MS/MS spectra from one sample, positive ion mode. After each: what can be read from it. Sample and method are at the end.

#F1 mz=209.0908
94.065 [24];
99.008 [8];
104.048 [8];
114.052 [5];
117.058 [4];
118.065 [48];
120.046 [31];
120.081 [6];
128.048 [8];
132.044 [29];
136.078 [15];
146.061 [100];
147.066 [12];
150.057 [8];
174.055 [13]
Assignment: Neutral losses: H2O + NH3 to 174.055. Low-mass fragments fit 120.081 C8H10N+, 118.065 C8H8N+, 99.008 C4H3O3+, 94.065 C6H8N+. No confident formula. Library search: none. RT = 31 s

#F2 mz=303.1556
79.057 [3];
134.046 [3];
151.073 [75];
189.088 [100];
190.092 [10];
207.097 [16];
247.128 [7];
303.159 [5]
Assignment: Ion C14H19N6O2+, likely [M+H]+ of C14H18N6O2; structure open. Class: Nucleoside and nucleotide analogues. RT = 176 s.
Peak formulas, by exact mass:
  189.088 C8H9N6+ (C6H10O2 lost)
  303.159 C14H19N6O2+ (precursor)

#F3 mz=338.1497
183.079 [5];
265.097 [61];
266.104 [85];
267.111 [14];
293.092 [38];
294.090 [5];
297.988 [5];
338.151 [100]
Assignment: [M+H]+ of C19H19N3O3, probably Zolpidem carboxylic acid, Cc1ccc2nc(-c3ccc(C(=O)O)cc3)c(CC(=O)N(C)C)n2c1. RT = 209 s

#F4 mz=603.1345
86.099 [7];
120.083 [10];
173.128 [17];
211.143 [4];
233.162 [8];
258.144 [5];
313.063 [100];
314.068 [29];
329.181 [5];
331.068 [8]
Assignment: Tentatively monoacetyldapsone, CC(=O)Nc1ccc(S(=O)(=O)c2ccc(N)cc2)cc1 (C14H14N2O3S, [2M+Na]+). Class: Benzene and substituted derivatives. This ion alone may not settle the call. RT = 242 s.
Peak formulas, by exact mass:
  173.128 C8H17N2O2+

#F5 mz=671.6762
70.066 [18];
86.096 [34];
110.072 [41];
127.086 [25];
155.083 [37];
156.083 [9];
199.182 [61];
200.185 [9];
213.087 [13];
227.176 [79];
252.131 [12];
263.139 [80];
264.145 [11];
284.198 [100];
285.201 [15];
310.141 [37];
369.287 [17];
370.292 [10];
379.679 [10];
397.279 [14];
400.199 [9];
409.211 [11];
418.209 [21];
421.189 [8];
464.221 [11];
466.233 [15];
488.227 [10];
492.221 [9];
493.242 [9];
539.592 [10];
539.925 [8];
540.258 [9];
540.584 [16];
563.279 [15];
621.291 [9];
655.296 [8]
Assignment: Low-mass fragments fit 110.072 C5H8N3+, 86.096 C5H12N+. Commonly read as 110.072 (histidine immonium), 86.096 (leucine or isoleucine immonium), though other structures fit. No confident formula. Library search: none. RT = 269 s

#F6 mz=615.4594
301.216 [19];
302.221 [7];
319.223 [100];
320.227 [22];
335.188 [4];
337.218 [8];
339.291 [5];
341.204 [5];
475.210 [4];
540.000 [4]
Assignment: The ion is C36H64NaO6+. RT = 425 s

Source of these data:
Species: Homo sapiens
Mass spectrometer: maXis
Sample metadata: clinical group: HIV+, Current MDD; mdd onset: Before HIV; material: blood plasma
Project: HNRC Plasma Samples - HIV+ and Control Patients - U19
